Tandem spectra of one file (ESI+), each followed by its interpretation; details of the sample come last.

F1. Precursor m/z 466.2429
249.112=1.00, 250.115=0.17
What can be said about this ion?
Tentative composition C24H36NO8+. A better scan would help confirm this. Estimated probability 0.82. tR 2.8 min.
Peak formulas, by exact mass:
- 249.112 = C14H17O4+

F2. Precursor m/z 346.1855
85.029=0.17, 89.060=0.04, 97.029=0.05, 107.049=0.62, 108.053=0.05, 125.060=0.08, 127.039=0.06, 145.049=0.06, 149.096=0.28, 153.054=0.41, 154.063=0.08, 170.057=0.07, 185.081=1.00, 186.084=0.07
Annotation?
[M+NH4]+ of C16H24O7; probably CC(O)CCc1ccc(OC2OC(CO)C(O)C(O)C2O)cc1 or a near isomer. Estimated probability 0.76. tR 2.2 min.
Peak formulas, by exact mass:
- 185.081 = C9H13O4+
- 153.054 = C8H9O3+
- 149.096 = C10H13O+
- 145.049 = C6H9O4+
- 127.039 = C6H7O3+
- 125.060 = C7H9O2+
- 107.049 = C7H7O+
- 97.029 = C5H5O2+
- 89.060 = C4H9O2+
- 85.029 = C4H5O2+
Possible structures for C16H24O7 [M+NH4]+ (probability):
- Rhododendrin, CC(CCc1ccc(O)cc1)OC1OC(CO)C(O)C(O)C1O, p=0.30
- CC(O)CCc1ccc(OC2OC(CO)C(O)C(O)C2O)cc1, p=0.14
- none of these, p=0.56

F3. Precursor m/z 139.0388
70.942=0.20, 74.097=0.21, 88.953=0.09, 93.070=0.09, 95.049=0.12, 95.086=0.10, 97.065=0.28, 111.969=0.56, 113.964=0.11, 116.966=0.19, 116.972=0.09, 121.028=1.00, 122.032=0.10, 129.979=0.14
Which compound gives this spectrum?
[M+H]+ of C7H6O3, probably Salicylic acid, O=C(O)c1ccccc1O. Some main peaks are unassigned, so the spectrum may be mixed. tR 1.5 min.

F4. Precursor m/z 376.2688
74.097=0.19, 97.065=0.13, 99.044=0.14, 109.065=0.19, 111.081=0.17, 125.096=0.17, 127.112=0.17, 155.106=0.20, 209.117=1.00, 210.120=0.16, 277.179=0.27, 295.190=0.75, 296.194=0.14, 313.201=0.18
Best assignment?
Tentative composition C19H38NO6+. Estimated probability 0.70. tR 2.7 min.
Peak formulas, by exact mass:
- 313.201 = C17H29O5+ (C2H9NO lost)
- 295.190 = C17H27O4+ (C2H11NO2 lost)
- 155.106 = C9H15O2+
- 127.112 = C8H15O+
- 125.096 = C8H13O+
- 111.081 = C7H11O+
- 109.065 = C7H9O+
- 99.044 = C5H7O2+
- 97.065 = C6H9O+

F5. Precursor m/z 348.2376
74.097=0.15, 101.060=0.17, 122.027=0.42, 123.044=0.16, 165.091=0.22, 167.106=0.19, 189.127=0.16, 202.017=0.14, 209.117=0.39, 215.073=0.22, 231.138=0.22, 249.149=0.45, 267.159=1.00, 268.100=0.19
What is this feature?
Ion C17H34NO6+, likely [M+NH4]+ of C17H30O6; structure open. Estimated probability 0.89. tR 2.4 min.
Peak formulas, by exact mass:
- 267.159 = C15H23O4+ (C2H11NO2 lost)
- 249.149 = C15H21O3+ (C2H13NO3 lost)
- 231.138 = C15H19O2+
- 189.127 = C13H17O+
- 167.106 = C10H15O2+
- 165.091 = C10H13O2+
- 123.044 = C7H7O2+
- 101.060 = C5H9O2+

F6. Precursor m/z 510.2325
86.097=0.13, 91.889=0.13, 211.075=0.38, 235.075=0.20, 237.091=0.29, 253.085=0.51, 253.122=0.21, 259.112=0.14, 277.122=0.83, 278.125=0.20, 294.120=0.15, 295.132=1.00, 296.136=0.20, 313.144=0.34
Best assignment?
Ion C25H36NO10+, likely [M+NH4]+ of C25H32O10; structure open. Estimated probability 0.94. tR 2.8 min.
Peak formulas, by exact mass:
- 313.144 = C19H21O4+
- 294.120 = C11H20NO8+
- 277.122 = C19H17O2+
- 259.112 = C19H15O+
- 253.122 = C17H17O2+
- 253.085 = C16H13O3+
- 237.091 = C16H13O2+
- 235.075 = C16H11O2+
- 211.075 = C14H11O2+

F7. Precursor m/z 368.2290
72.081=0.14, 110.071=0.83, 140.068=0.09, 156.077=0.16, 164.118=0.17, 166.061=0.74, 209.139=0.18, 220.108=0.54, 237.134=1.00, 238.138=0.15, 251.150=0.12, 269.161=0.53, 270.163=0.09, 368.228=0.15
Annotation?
Tentatively CC(C)CC(NC(=O)C(Cc1cnc[nH]1)NC(=O)C(N)C(C)C)C(=O)O or a related isomer (C17H29N5O4, [M+H]+). Class: Polypeptides. Estimated probability 0.52. tR 1.4 min.
Peak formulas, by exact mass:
- 368.228 = precursor
- 269.161 = C12H21N4O3+ (C5H9NO lost)
- 251.150 = C12H19N4O2+
- 237.134 = C11H17N4O2+
- 220.108 = C11H14N3O2+
- 209.139 = C10H17N4O+
- 166.061 = C7H8N3O2+
- 164.118 = C9H14N3+
- 156.077 = C6H10N3O2+
- 110.071 = C5H8N3+
- 72.081 = C4H10N+
Possible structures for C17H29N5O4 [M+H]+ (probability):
- CCC(C)C(NC(=O)C(Cc1cnc[nH]1)NC(=O)C(N)C(C)C)C(=O)O, p=0.12
- CC(C)CC(NC(=O)C(Cc1cnc[nH]1)NC(=O)C(N)C(C)C)C(=O)O, p=0.12
- none of these, p=0.76

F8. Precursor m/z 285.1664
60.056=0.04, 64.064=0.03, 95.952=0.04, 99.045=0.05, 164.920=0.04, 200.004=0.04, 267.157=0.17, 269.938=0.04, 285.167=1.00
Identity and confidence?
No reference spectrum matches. Formula: undetermined. Mass differences fit H2O to 267.157. tR 1.1 min.

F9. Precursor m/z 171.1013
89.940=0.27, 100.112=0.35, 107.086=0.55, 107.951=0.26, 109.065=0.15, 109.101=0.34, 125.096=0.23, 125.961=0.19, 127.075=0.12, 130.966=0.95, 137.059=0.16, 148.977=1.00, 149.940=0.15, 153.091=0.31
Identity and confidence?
Ion C9H15O3+, likely [M+H]+ of C9H14O3; structure open. Some main peaks are unassigned, so the spectrum may be mixed. tR 1.2 min.

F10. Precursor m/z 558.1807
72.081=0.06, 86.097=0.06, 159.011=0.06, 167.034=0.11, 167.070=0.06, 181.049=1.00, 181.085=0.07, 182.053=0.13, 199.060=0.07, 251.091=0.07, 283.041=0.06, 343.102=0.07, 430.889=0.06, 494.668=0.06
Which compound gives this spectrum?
Tentative composition C24H32NO14+. Estimated probability 0.87. tR 2.7 min.
Peak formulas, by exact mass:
- 343.102 = C15H19O9+
- 251.091 = C13H15O5+
- 199.060 = C9H11O5+
- 181.085 = C10H13O3+
- 181.049 = C9H9O4+
- 167.070 = C9H11O3+
- 167.034 = C8H7O4+
Possible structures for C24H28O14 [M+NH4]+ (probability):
- COc1cc(C(=O)OCC2OC(OC(=O)c3cc(OC)c(O)c(OC)c3)C(O)C(O)C2O)cc(OC)c1O, p=0.06
- COc1cc(C(=O)OCC2OC(Oc3c(OC)cc(C(=O)O)cc3OC)C(O)C(O)C2O)cc(OC)c1O, p=0.05
- none of these, p=0.89

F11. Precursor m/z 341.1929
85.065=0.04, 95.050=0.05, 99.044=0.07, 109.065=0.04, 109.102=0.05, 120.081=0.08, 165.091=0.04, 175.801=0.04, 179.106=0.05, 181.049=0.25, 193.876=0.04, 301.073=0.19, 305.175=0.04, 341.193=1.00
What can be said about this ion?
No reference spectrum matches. Formula: undetermined. Small ions: 120.081 C8H10N+, 109.102 C8H13+, 109.065 C7H9O+, 99.044 C5H7O2+, 95.050 C6H7O+, 85.065 C5H9O+. Often a marker: 120.081 (phenylalanine immonium); isomers are possible. tR 2.4 min.

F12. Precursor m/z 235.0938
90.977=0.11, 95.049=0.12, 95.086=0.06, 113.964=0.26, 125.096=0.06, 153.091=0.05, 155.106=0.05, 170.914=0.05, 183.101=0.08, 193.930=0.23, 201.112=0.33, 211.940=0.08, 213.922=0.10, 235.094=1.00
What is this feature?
The ion is C11H16NaO4+. This ion alone may not settle the call. tR 2.0 min.

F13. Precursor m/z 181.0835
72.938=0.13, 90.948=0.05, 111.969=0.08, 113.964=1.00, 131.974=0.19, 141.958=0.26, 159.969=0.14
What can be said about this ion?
Tentative composition C8H14NaO3+. This ion alone may not settle the call. Some main peaks are unassigned, so the spectrum may be mixed. tR 1.5 min.

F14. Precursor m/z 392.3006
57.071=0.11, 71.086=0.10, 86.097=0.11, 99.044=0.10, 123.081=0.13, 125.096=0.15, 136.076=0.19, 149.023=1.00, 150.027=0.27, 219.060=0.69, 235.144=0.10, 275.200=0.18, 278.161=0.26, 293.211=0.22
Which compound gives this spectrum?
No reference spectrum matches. Formula: undetermined. Small ions: 149.023 C8H5O3+, 136.076 C8H10NO+, 125.096 C8H13O+, 123.081 C8H11O+, 99.044 C5H7O2+, 86.097 C5H12N+. Often a marker: 149.023 (phthalate), 136.076 (tyrosine immonium); isomers are possible. tR 2.6 min.

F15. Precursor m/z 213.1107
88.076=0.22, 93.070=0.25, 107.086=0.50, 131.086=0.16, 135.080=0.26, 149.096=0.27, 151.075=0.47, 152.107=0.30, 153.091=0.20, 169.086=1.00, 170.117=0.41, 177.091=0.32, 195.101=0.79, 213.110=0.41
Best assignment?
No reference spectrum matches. Formula: undetermined. Mass differences fit H2O to 195.101, 2 H2O to 177.091, C2H4O2 to 153.091, CH2O2 + H2O to 149.096. Small ions: 152.107 C9H14NO+, 149.096 C10H13O+, 135.080 C9H11O+, 107.086 C8H11+, 93.070 C7H9+, 88.076 C4H10NO+. tR 1.4 min.

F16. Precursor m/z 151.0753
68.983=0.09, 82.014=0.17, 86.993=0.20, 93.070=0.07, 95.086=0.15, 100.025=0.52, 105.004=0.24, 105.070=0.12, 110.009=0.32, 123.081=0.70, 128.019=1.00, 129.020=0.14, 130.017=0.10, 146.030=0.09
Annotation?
The ion is C9H11O2+. Some main peaks are unassigned, so the spectrum may be mixed. tR 1.8 min.

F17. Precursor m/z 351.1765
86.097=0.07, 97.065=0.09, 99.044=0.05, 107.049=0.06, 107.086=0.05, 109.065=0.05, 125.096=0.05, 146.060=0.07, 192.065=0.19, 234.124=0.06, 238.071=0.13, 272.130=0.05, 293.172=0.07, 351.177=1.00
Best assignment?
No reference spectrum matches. Formula: undetermined. Small ions: 146.060 C9H8NO+, 125.096 C8H13O+, 109.065 C7H9O+, 107.086 C8H11+, 107.049 C7H7O+, 99.044 C5H7O2+, 97.065 C6H9O+, 86.097 C5H12N+. Often a marker: 86.097 (leucine or isoleucine immonium); isomers are possible. tR 2.7 min.

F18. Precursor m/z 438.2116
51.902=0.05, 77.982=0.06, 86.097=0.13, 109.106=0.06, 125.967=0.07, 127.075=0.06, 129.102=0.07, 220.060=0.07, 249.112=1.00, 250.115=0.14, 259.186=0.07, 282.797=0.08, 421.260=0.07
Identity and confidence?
Ion C22H32NO8+, likely [M+NH4]+ of C22H28O8; structure open. Estimated probability 0.82. tR 2.8 min.
Peak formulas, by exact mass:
- 249.112 = C14H17O4+
- 220.060 = C11H10NO4+
- 127.075 = C7H11O2+
Possible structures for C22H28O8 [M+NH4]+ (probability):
- Lyoniresinol, COc1cc(C2c3c(cc(OC)c(O)c3OC)CC(CO)C2CO)cc(OC)c1O, p=0.44
- none of these, p=0.56

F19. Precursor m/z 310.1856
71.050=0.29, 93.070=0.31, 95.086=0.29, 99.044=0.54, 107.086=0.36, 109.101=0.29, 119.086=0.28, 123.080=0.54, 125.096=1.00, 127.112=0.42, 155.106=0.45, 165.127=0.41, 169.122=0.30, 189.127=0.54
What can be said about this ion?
Ion C13H28NO7+, likely [M+NH4]+ of C13H24O7; structure open. A better scan would help confirm this. Estimated probability 0.93. tR 2.8 min.
Peak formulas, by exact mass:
- 169.122 = C10H17O2+
- 165.127 = C11H17O+
- 155.106 = C9H15O2+
- 127.112 = C8H15O+
- 125.096 = C8H13O+
- 123.080 = C8H11O+
- 119.086 = C9H11+
- 109.101 = C8H13+
- 107.086 = C8H11+
- 99.044 = C5H7O2+
- 95.086 = C7H11+
- 93.070 = C7H9+
- 71.050 = C4H7O+

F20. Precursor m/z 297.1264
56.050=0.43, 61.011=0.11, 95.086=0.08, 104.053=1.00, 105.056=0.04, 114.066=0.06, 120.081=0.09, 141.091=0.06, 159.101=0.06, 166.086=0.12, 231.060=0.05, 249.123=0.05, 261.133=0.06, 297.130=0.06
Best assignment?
[M+H]+ of C14H20N2O3S; probably H-Met-Phe-OH, CSCCC(N)C(=O)NC(Cc1ccccc1)C(=O)O or a near isomer. Class: Carboxylic acids and derivatives. Estimated probability 0.78. tR 2.4 min.
Peak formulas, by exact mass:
- 297.130 = precursor
- 249.123 = C13H17N2O3+ (CH4S lost)
- 231.060 = C12H11N2OS+ (C2H10O2 lost)
- 166.086 = C9H12NO2+
- 159.101 = C8H15O3+
- 141.091 = C8H13O2+
- 120.081 = C8H10N+
- 104.053 = C4H10NS+
- 95.086 = C7H11+
- 61.011 = C2H5S+
- 56.050 = C3H6N+
Possible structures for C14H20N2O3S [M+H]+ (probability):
- H-Met-Phe-OH, CSCCC(N)C(=O)NC(Cc1ccccc1)C(=O)O, p=0.78
- none of these, p=0.22

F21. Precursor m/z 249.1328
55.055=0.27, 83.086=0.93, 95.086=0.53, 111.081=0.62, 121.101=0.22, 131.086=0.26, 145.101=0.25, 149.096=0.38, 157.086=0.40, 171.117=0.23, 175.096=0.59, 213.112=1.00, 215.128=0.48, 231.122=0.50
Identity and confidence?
Tentatively the lipid MG 8:1;O2 (C11H20O6, [M+H]+). Estimated probability 0.54. tR 2.6 min.
Peak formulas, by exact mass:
- 231.122 = C11H19O5+ (H2O lost)
- 213.112 = C11H17O4+ (2 H2O lost)
- 175.096 = C8H15O4+ (C3H6O2 lost)
- 157.086 = C8H13O3+ (C3H8O3 lost)
- 149.096 = C10H13O+
- 131.086 = C10H11+
- 121.101 = C9H13+
- 111.081 = C7H11O+
- 95.086 = C7H11+
- 83.086 = C6H11+
- 55.055 = C4H7+

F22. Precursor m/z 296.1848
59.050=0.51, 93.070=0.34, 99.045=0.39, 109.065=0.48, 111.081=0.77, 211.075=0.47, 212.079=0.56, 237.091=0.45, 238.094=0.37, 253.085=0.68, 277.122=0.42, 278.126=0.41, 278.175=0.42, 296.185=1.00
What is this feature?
Tentative composition C16H26NO4+. Estimated probability 0.59. tR 2.7 min.
Peak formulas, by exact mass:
- 296.185 = precursor
- 278.175 = C16H24NO3+ (H2O lost)
- 111.081 = C7H11O+
- 109.065 = C7H9O+
- 99.045 = C5H7O2+
- 93.070 = C7H9+
- 59.050 = C3H7O+

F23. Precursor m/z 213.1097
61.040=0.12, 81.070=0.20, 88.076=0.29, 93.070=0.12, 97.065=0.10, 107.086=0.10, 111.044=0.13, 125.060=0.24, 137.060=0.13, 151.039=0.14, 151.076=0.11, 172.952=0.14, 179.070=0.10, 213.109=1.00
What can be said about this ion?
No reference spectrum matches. Formula: undetermined. Small ions: 88.076 C4H10NO+. tR 1.0 min.

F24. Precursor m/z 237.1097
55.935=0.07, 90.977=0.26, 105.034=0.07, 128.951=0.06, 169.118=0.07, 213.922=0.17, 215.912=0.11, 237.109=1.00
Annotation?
Tentative composition C11H18NaO4+. This ion alone may not settle the call. tR 1.9 min.

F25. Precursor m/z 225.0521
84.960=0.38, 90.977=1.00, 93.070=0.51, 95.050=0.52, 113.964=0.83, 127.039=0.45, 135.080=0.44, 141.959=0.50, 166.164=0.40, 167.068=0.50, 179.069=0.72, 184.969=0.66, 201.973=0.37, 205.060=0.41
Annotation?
The ion is C9H14KO4+. This ion alone may not settle the call. tR 0.9 min.

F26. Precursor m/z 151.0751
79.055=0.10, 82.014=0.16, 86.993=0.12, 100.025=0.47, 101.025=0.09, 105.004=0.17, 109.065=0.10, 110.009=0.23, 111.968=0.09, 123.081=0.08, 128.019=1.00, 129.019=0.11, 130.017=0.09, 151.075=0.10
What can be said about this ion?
Ion C9H11O2+, likely [M+H]+ of C9H10O2; structure open. Some main peaks are unassigned, so the spectrum may be mixed. tR 1.1 min.

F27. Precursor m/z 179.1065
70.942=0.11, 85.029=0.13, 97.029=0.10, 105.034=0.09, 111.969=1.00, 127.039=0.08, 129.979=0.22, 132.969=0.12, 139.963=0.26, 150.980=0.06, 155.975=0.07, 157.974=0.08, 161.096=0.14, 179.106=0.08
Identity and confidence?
Tentative composition C11H15O2+. Some main peaks are unassigned, so the spectrum may be mixed. tR 1.8 min.

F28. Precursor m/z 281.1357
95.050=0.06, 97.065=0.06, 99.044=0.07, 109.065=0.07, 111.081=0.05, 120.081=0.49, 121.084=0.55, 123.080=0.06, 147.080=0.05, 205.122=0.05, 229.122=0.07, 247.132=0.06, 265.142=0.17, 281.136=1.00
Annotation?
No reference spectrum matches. Formula: undetermined. Small ions: 123.080 C8H11O+, 120.081 C8H10N+, 111.081 C7H11O+, 109.065 C7H9O+, 99.044 C5H7O2+, 97.065 C6H9O+, 95.050 C6H7O+. Often a marker: 120.081 (phenylalanine immonium); isomers are possible. tR 2.6 min.

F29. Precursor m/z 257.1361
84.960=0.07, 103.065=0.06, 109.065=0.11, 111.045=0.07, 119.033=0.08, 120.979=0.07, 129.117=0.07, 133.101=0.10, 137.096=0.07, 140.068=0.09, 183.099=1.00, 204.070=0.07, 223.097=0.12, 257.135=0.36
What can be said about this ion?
Ion C11H22NaO5+, likely [M+Na]+ of C11H22O5; structure open. A better scan would help confirm this. Estimated probability 0.74. tR 1.8 min.
Peak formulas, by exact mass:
- 257.135 = precursor
- 183.099 = C8H16NaO3+ (C3H6O2 lost)
- 137.096 = C9H13O+
- 133.101 = C10H13+
- 119.033 = C4H7O4+
- 111.045 = C6H7O2+
- 109.065 = C7H9O+

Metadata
Organism or sample type: Homo sapiens
Instrument: Q Exactive
Study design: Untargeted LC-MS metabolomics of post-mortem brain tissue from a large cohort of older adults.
Run details: material: brain tissue
Dataset: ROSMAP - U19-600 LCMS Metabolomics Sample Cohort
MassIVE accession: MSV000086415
